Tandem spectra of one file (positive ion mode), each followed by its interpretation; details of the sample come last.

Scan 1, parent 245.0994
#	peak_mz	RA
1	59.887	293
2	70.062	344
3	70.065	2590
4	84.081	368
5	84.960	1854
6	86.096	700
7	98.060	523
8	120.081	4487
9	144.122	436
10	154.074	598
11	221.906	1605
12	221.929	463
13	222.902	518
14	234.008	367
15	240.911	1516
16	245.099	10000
Likely inorganic or metal-containing ion. A better scan would help confirm this. Estimated probability 0.78. RT 8.6 min.

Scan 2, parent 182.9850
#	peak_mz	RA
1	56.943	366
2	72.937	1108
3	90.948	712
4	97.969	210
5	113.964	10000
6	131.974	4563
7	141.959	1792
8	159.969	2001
Likely inorganic or metal-containing ion. Estimated probability 0.80. RT 8.5 min.

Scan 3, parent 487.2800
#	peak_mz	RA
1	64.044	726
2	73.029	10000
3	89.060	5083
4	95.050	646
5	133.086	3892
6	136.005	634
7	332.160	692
Fragments with one fitting formula: 133.086 C6H13O3+, 89.060 C4H9O2+, 73.029 C3H5O2+. Commonly read as 133.086 (polyethylene glycol unit), 89.060 (polyethylene glycol unit), though other structures fit. No formula scored well. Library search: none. RT 8.6 min.

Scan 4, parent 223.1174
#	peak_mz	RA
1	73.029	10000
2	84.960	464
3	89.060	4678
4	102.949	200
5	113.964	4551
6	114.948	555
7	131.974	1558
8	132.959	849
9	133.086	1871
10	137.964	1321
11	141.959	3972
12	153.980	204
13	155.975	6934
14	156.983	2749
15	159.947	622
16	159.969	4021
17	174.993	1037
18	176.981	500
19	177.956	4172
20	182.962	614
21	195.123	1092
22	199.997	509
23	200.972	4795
[M+H]+ of C9H18O6; a weak lead is 2-[2-[2-(2-hydroxyethoxy)ethoxy]ethoxy]ethyl formate, O=COCCOCCOCCOCCO or something close to it. Some main peaks are unassigned, so the spectrum may be mixed. RT 8.5 min.

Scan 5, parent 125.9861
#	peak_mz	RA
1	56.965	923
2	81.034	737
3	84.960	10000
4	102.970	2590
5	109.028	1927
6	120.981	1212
Likely calcium adduct ion: CaC3H4NO2+. Estimated probability 0.65. RT 8.6 min.

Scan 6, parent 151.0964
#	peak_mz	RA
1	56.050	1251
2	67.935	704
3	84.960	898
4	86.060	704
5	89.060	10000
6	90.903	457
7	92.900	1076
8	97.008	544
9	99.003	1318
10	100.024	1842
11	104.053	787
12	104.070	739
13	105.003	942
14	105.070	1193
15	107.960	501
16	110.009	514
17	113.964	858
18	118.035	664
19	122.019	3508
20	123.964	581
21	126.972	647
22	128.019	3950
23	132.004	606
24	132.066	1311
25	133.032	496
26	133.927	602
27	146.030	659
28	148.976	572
[M+H]+ of C6H14O4; a weak lead is Triethylene glycol, OCCOCCOCCO or something close to it. Some main peaks are unassigned, so the spectrum may be mixed. RT 8.6 min.

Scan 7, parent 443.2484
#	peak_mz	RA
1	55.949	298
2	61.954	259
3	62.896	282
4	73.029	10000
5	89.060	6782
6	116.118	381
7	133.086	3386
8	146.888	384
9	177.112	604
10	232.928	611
C19H39O11+; most likely C19H38O11 as [M+H]+. No structure assigned. Estimated probability 0.76. RT 8.6 min.
Chance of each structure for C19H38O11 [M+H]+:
O=COCCOCCOCCOCCOCCOCCOCCOCCOCCO (in silico): 17%
O=C(O)CCOCCOCCOCCOCCOCCOCCOCCOCCO: 5%
other: 78%
Fragment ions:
177.112: C8H17O4+
133.086: C6H13O3+
89.060: C4H9O2+
73.029: C3H5O2+

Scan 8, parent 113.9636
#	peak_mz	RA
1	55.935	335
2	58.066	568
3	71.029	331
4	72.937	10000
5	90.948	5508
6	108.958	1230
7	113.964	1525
Likely iron adduct ion: FeC2H4NO+. Estimated probability 0.97. RT 8.6 min.

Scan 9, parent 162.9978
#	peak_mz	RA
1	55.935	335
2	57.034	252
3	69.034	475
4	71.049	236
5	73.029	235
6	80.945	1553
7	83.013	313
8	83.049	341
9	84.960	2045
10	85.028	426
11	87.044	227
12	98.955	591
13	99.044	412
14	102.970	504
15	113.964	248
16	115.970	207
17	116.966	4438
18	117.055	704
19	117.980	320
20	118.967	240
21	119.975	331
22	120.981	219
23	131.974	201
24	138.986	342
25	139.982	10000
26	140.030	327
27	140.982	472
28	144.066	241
Likely inorganic or metal-containing ion. A better scan would help confirm this. Estimated probability 0.78. RT 8.6 min.

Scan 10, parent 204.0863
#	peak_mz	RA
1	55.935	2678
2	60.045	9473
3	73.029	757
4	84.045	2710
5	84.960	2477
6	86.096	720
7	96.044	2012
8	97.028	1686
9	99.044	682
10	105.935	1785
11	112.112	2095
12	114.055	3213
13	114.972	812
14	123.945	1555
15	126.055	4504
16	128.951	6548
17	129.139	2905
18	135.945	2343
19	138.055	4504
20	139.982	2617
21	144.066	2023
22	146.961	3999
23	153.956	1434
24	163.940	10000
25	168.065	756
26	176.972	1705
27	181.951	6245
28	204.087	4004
The ion is C8H14NO5+. A better scan would help confirm this. Some main peaks are unassigned, so the spectrum may be mixed. RT 8.6 min.

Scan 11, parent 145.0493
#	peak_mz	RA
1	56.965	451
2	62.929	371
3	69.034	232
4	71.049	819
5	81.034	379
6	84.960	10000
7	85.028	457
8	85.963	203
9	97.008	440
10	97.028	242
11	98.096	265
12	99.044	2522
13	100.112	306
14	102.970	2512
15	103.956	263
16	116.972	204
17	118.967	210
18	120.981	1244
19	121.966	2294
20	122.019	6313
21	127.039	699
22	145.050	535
Best ion formula, uncertain: C6H9O4+. Some main peaks are unassigned, so the spectrum may be mixed. RT 8.6 min.

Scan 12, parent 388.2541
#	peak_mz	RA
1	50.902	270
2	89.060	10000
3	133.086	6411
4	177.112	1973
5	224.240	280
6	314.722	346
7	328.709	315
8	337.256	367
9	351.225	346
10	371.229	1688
Likely Octaethylene glycol, OCCOCCOCCOCCOCCOCCOCCOCCO (C16H34O9, [M+NH4]+). Estimated probability 0.89. RT 8.7 min.
Chance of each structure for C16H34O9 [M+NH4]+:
Octaethylene glycol, OCCOCCOCCOCCOCCOCCOCCOCCO: 89%
other: 11%
Fragment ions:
371.229: C16H35O9+ loss of NH3
177.112: C8H17O4+ (*CCOCCOCCOCCO)
133.086: C6H13O3+ (*CCOCCOCCO)
89.060: C4H9O2+ (*CCOCCO)

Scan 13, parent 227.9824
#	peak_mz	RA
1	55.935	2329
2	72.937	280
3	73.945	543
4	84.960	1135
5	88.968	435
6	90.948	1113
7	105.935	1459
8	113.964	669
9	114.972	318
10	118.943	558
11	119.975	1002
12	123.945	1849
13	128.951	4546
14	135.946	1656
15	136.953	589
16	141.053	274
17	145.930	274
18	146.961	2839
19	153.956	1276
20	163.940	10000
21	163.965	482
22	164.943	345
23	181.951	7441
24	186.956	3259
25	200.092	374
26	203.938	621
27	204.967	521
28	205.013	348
Likely inorganic or metal-containing ion. Estimated probability 0.80. RT 8.6 min.

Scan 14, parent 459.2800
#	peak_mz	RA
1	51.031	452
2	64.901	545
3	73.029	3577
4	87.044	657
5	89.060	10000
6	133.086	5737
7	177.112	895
Likely decaethylene glycol, OCCOCCOCCOCCOCCOCCOCCOCCOCCOCCO or a close isomer (C20H42O11, [M+H]+). Estimated probability 0.88. RT 8.7 min.
Chance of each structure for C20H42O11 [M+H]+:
decaethylene glycol, OCCOCCOCCOCCOCCOCCOCCOCCOCCOCCO: 46%
other: 54%
Fragment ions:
177.112: C8H17O4+
133.086: C6H13O3+
89.060: C4H9O2+
87.044: C4H7O2+
73.029: C3H5O2+

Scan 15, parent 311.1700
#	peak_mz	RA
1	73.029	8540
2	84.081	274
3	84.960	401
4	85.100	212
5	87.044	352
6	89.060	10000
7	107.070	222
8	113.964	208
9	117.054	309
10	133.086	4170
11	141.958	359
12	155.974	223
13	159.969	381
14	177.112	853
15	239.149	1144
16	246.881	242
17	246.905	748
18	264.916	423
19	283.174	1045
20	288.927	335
[M+H]+ of C13H26O8; a weak lead is O=COCCOCCOCCOCCOCCOCCO or something close to it. Estimated probability 0.52. RT 8.5 min.
Chance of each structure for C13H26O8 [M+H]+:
O=COCCOCCOCCOCCOCCOCCO: 41%
O=C(O)CCOCCOCCOCCOCCOCCO: 3%
other: 56%
Fragment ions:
283.174: C12H27O7+ loss of CO
239.149: C10H23O6+ loss of C3H4O2
177.112: C8H17O4+
133.086: C6H13O3+
89.060: C4H9O2+
73.029: C3H5O2+

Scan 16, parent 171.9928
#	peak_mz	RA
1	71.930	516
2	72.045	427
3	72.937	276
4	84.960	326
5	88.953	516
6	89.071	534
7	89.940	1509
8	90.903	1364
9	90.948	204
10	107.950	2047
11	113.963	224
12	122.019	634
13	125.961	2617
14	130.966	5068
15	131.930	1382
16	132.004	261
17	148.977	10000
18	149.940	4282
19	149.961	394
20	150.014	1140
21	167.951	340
Likely inorganic or metal-containing ion. Estimated probability 0.80. RT 8.6 min.

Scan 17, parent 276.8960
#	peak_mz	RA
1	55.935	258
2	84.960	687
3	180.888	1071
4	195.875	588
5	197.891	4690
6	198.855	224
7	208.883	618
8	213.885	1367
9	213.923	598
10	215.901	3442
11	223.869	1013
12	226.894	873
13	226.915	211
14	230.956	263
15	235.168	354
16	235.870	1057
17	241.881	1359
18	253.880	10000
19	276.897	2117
Likely inorganic or metal-containing ion. Estimated probability 0.80. RT 8.5 min.

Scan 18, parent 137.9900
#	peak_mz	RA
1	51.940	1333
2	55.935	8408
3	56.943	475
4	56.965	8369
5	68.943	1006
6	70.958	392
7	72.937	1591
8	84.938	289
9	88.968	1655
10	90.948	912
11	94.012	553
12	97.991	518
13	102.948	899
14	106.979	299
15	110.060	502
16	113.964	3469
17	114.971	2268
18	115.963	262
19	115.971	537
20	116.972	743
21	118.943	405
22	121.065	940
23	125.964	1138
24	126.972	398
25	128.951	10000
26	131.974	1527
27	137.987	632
Likely inorganic or metal-containing ion. Estimated probability 0.80. RT 8.5 min.

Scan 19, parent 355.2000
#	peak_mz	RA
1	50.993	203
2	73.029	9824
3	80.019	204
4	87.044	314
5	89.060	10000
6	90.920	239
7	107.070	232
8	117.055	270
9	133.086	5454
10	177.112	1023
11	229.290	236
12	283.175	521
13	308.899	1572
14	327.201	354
Fragments with one fitting formula: 133.086 C6H13O3+, 89.060 C4H9O2+, 73.029 C3H5O2+. Commonly read as 133.086 (polyethylene glycol unit), 89.060 (polyethylene glycol unit), though other structures fit. Ranked ion formulas (unconfirmed): C17H33NaO4P+ 0.22. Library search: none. RT 8.6 min.

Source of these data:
Source given for the study: environmental samples
Instrument: Q Exactive
Preparation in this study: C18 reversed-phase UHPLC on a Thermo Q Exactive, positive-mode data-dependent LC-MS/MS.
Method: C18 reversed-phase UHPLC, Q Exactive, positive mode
Study: EMP 500 Metabolomics
Accession: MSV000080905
